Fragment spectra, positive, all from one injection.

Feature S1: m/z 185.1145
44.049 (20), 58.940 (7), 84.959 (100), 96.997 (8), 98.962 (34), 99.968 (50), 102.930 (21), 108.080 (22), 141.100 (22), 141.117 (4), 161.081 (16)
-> Reads as inorganic or metal-containing ion. (p = 0.80). Elutes at 11.7 min.

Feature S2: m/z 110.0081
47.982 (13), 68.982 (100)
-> Reads as inorganic or metal-containing ion. This scan alone may not settle the call. (p = 0.78). Elutes at 11.7 min.

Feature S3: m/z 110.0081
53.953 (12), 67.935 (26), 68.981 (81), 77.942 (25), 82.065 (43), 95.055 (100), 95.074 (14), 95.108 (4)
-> Reads as inorganic or metal-containing ion. This scan alone may not settle the call. (p = 0.78). Elutes at 11.7 min.

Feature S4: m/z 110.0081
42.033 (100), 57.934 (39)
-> Reads as inorganic or metal-containing ion. This scan alone may not settle the call. (p = 0.78). Elutes at 11.7 min.

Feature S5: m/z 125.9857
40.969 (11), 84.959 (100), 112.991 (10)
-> Reads as inorganic or metal-containing ion. (p = 0.65). Elutes at 11.7 min.

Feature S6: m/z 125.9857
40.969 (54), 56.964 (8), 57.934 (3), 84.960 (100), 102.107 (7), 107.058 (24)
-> Reads as inorganic or metal-containing ion. (p = 0.80). Elutes at 11.8 min.

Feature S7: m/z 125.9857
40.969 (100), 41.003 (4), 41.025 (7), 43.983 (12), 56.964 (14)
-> Reads as inorganic or metal-containing ion. (p = 0.80). Elutes at 11.8 min.

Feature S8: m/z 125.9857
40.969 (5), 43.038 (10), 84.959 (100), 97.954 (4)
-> Reads as inorganic or metal-containing ion. (p = 0.65). Elutes at 11.8 min.

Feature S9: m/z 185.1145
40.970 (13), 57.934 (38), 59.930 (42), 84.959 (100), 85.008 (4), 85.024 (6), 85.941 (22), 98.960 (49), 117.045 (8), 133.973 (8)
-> Reads as inorganic or metal-containing ion. This scan alone may not settle the call. (p = 0.78). Elutes at 11.8 min.

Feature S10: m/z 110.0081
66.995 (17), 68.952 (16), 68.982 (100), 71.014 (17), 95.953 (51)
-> Reads as inorganic or metal-containing ion. (p = 0.80). Elutes at 11.8 min.

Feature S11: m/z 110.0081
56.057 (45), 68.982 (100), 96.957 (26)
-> Reads as inorganic or metal-containing ion. (p = 0.65). Elutes at 11.8 min.

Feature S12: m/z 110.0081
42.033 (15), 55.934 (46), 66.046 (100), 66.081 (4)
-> Reads as inorganic or metal-containing ion. This scan alone may not settle the call. (p = 0.78). Elutes at 11.8 min.

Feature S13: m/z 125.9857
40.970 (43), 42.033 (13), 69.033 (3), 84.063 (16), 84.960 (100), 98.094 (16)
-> Reads as inorganic or metal-containing ion. This scan alone may not settle the call. (p = 0.78). Elutes at 11.8 min.

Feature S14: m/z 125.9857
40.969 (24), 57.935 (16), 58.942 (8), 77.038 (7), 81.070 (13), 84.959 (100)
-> Reads as inorganic or metal-containing ion. This scan alone may not settle the call. (p = 0.78). Elutes at 11.8 min.

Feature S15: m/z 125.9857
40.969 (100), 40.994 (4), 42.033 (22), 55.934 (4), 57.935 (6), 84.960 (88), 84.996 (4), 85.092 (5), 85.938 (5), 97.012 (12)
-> Reads as inorganic or metal-containing ion. (p = 0.80). Elutes at 11.8 min.

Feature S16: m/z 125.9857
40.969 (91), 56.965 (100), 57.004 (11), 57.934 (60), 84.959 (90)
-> Reads as inorganic or metal-containing ion. (p = 0.80). Elutes at 11.8 min.

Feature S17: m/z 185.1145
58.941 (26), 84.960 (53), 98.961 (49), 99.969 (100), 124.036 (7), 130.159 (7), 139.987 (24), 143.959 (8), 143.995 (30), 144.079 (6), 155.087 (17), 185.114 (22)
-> Reads as inorganic or metal-containing ion. (p = 0.80). Elutes at 11.9 min.

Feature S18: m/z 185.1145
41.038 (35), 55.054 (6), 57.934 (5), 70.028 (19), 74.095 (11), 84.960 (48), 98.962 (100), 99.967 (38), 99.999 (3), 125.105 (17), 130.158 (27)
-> Reads as inorganic or metal-containing ion. (p = 0.80). Elutes at 11.9 min.

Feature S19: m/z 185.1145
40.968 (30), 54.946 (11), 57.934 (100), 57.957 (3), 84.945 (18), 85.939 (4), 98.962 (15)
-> Reads as inorganic or metal-containing ion. This scan alone may not settle the call. (p = 0.78). Elutes at 11.9 min.

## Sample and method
Organism: Aspergillus section Flavi
Acquired on: Agilent Quadrupole Time-of-Flight LC/MS
Study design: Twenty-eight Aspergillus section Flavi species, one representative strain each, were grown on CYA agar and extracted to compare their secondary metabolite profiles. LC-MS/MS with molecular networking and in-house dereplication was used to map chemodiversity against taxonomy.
Run details: time: 7 days; material: agar culture plugs; extract: isopropanol:ethyl acetate (1:3) with 1% formic acid; medium: Czapek yeast agar (CYA)
Title: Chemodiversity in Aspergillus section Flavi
